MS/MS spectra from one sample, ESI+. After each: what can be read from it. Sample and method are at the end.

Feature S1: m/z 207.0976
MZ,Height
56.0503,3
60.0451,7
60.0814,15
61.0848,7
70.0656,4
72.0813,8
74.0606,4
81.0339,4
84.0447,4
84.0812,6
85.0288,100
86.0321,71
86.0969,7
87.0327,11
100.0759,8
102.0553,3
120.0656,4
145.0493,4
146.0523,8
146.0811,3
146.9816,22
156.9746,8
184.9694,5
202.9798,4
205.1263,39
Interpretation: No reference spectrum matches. Formula: undetermined. By mass alone: 100.0759 C5H10NO+, 85.0288 C4H5O2+, 72.0813 C4H10N+, 60.0814 C3H10N+, 60.0451 C2H6NO+. Commonly read as 85.0288 (the acylcarnitine marker), though other structures fit. Retention time: 22 s.

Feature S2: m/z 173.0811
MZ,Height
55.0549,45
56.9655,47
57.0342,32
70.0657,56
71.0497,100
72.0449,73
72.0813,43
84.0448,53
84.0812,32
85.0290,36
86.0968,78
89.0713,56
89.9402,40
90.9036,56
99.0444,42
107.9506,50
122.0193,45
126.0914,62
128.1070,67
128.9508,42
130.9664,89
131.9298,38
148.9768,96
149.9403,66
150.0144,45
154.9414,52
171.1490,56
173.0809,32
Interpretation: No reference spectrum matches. Formula: undetermined. By mass alone: 99.0444 C5H7O2+, 85.0290 C4H5O2+, 71.0497 C4H7O+, 70.0657 C4H8N+, 57.0342 C3H5O+, 55.0549 C4H7+. Commonly read as 70.0657 (proline immonium), though other structures fit. Retention time: 39 s.

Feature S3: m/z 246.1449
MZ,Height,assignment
67.0548,7,C5H7+
69.0704,21,C5H9+
70.0292,7,C3H4NO+
70.0657,12,C4H8N+
72.0813,16,C4H10N+
84.0448,11,C4H6NO+
84.0812,18,C5H10N+
85.0399,7,C3H5N2O+
86.0969,100,C5H12N+
87.0557,11,C3H7N2O+
88.0397,48,C3H6NO2+
95.0859,8,C7H11+
98.0239,9,C4H4NO2+
110.0240,17,C5H4NO2+
113.0347,25,C4H5N2O2+
113.1075,11,C6H13N2+
132.1019,44,C6H14NO2+
141.1022,29,C7H13N2O+
143.1177,10,C7H15N2O+
166.0861,24,C9H12NO2+
170.9142,7,
183.1126,7,C9H15N2O2+
187.1077,18,C8H15N2O3+
188.9246,10,
201.1234,36,C9H17N2O3+
212.0916,27,
228.1214,9,
229.1180,17,C10H17N2O4+
Interpretation: C10H20N3O4+; most likely C10H19N3O4 as [M+H]+. No structure assigned. Confidence 0.96. Retention time: 44 s.
Structure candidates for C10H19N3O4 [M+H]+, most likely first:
- Asn-Leu, CC(C)CC(NC(=O)C(N)CC(N)=O)C(=O)O (0.12)
- Asparaginyl-Isoleucine, CCC(C)C(NC(=O)C(N)CC(N)=O)C(=O)O (0.04)
- other (0.84)

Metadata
Organism: Mus musculus
Instrument: Q Exactive Plus
Sample metadata: strain: C3H/HeJ; time: 17 days after infection; method: C8 column, positive mode, Q Exactive Plus; treatment: infected, benznidazole; health: acute Chagas disease; material: oesophagus
Dataset: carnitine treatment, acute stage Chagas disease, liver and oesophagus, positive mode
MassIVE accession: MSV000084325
